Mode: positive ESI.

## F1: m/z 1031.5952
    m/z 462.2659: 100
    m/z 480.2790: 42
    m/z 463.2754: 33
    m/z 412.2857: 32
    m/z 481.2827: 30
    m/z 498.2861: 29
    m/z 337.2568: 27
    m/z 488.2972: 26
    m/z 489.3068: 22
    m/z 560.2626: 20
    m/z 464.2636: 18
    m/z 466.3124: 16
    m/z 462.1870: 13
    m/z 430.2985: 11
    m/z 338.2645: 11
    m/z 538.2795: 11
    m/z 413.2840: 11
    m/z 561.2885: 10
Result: Ion formula probably C52H91N2O14S2+. Elutes at 272 s.

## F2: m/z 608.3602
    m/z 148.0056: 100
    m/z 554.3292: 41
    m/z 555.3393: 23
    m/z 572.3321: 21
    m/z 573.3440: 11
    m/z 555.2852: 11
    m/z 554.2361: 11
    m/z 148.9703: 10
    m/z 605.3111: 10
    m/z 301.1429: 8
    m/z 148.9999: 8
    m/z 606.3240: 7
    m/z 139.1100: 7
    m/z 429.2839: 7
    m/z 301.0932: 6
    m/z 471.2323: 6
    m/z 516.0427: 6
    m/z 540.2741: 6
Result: Precursor loses 3 H2O to 554.3292. Ion formula probably C34H51NNaO7+. Another ion of the same compound would help confirm this. Much of the strong signal is not assigned to this ion. Elutes at 307 s.

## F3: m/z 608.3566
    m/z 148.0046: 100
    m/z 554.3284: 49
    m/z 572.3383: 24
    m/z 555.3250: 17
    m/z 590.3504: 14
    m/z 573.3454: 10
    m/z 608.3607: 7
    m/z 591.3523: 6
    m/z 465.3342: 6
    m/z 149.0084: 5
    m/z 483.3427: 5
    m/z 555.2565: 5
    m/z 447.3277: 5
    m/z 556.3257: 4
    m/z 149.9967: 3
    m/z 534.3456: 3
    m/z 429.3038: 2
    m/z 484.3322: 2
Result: Precursor loses H2O to 590.3504, 2 H2O to 572.3383, 3 H2O to 554.3284. C31H55NNaO7S+; most likely C31H55NO7S as [M+Na]+. No structure assigned. Class: Steroids and steroid derivatives. Another ion of the same compound would help confirm this. Elutes at 328 s.

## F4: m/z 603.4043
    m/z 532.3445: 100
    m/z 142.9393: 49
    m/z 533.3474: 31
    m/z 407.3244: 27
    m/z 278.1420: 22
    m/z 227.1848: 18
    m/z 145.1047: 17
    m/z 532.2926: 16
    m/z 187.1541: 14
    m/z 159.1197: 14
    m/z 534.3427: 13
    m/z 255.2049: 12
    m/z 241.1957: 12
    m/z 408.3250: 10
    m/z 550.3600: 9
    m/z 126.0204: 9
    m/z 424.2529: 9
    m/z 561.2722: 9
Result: Ion formula probably C31H59N2O7S+. Another ion of the same compound would help confirm this. Elutes at 329 s.

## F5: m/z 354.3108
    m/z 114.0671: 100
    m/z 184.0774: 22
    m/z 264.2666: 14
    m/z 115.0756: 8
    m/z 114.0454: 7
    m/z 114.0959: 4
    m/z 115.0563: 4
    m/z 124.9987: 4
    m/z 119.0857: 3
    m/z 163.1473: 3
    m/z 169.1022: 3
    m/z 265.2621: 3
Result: Ion formula probably C23H41NNa+. Another ion of the same compound would help confirm this. Much of the strong signal is not assigned to this ion. Elutes at 350 s.

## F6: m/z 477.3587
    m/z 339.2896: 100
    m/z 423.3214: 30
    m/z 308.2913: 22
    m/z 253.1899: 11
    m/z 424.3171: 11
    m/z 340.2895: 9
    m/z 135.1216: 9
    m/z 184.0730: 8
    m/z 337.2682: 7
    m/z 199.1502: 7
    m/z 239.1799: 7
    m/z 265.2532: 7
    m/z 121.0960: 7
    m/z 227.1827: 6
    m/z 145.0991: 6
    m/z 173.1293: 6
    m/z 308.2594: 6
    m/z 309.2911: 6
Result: The ion is C29H49O5+. Class: Steroids and steroid derivatives. This scan alone may not settle the call. Elutes at 360 s.

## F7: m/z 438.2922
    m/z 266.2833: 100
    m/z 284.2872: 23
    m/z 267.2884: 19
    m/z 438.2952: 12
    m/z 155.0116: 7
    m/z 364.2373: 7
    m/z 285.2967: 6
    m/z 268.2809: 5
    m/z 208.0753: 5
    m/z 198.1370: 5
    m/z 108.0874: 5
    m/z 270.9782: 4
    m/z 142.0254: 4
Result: Tentatively the lipid LPE O-16:1 (C21H44NO6P, [M+H]+). This scan alone may not settle the call. Elutes at 361 s.

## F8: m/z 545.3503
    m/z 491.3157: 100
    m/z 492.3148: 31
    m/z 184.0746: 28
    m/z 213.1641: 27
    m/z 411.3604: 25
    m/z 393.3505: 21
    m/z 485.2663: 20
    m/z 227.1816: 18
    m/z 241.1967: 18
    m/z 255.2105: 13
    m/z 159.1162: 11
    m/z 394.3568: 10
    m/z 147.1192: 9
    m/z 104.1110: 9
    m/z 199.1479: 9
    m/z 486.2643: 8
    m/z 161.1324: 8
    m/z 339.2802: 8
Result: Precursor loses 3 H2O to 491.3157. Ion formula probably C29H53O7S+. Class: Steroids and steroid derivatives. Another ion of the same compound would help confirm this. Elutes at 366 s.

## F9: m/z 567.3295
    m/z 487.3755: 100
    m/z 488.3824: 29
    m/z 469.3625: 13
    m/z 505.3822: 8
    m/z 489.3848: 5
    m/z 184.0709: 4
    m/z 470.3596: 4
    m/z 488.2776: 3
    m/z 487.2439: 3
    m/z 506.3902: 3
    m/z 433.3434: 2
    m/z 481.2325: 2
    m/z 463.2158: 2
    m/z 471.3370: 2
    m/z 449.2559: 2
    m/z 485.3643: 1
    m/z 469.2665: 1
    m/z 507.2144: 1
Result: Precursor loses SO3 to 487.3755. Fragments: 487.3755 C29H52NaO4+, 469.3625 C29H50NaO3+. Ion formula probably C29H52NaO7S+. Class: Steroids and steroid derivatives. Elutes at 366 s.

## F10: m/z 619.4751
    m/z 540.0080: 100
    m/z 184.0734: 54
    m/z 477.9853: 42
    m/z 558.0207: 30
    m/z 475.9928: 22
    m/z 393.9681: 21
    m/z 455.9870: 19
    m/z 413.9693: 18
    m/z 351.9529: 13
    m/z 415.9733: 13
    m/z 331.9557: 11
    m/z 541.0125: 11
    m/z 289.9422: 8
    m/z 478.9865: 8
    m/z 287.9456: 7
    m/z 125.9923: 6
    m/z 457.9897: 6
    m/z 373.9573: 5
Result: The ion is C33H68N2O6P+. Much of the strong signal is not assigned to this ion. Elutes at 415 s.

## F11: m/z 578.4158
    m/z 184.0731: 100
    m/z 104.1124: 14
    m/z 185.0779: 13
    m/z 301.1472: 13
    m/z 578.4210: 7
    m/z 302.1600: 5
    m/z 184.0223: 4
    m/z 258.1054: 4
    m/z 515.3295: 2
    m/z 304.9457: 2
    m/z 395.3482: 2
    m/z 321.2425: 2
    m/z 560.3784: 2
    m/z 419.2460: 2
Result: Probably LPC 22:1, C30H60NO7P, as [M+H]+. Elutes at 420 s.

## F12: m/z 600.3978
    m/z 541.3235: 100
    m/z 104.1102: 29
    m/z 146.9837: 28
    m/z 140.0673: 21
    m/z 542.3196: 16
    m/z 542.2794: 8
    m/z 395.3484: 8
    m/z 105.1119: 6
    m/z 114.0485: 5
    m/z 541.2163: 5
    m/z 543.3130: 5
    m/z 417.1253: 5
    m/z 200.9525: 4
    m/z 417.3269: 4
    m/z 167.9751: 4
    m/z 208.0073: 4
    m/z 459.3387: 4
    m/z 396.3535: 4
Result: Precursor loses C3H9N to 541.3235. Fragment formulas: 542.3196 C26H50NNaO7P+, 541.3235 C27H51NaO7P+, 140.0673 C5H11NNaO2+. Tentatively the lipid LPC 22:1 (C30H60NO7P, [M+Na]+). Elutes at 423 s.

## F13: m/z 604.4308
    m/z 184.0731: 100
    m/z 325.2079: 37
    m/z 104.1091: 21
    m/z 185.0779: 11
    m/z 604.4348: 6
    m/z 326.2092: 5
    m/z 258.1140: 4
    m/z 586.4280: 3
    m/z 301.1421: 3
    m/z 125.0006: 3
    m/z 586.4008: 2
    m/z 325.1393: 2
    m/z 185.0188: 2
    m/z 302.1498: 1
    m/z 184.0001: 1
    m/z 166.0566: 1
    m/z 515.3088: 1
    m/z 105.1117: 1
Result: C32H63NO7P+; most likely C32H62NO7P as [M+H]+. No structure assigned. Class: Glycerophospholipids. Elutes at 432 s.

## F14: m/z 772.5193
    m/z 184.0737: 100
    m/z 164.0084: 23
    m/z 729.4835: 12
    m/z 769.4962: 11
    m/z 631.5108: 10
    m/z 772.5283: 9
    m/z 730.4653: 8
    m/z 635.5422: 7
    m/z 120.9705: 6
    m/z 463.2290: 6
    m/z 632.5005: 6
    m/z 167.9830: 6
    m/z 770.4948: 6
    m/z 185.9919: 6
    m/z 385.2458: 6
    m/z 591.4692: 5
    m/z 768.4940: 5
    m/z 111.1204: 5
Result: Ion formula probably C43H76NNaO7P+. Another ion of the same compound would help confirm this. Elutes at 471 s.

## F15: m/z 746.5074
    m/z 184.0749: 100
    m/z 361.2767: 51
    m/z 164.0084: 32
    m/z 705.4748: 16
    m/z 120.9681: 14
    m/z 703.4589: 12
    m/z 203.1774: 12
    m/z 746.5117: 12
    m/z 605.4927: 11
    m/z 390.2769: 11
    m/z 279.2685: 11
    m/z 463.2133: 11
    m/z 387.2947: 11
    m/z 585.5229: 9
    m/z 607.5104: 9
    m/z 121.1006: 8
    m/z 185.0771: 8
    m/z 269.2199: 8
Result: Precursor loses C2H8NO4P to 605.4927. Ion formula probably C41H74NNaO7P+. Class: Glycerophospholipids. Another ion of the same compound would help confirm this. Elutes at 494 s.

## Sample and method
Source given for the study: animalia
Acquired on: maXis
Preparation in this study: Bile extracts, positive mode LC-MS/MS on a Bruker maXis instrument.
Method: positive mode LC-MS/MS, maXis
Material: bile
Project: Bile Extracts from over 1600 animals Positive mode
Keywords: Bile Acids, Animals, Bile Salts
Accession: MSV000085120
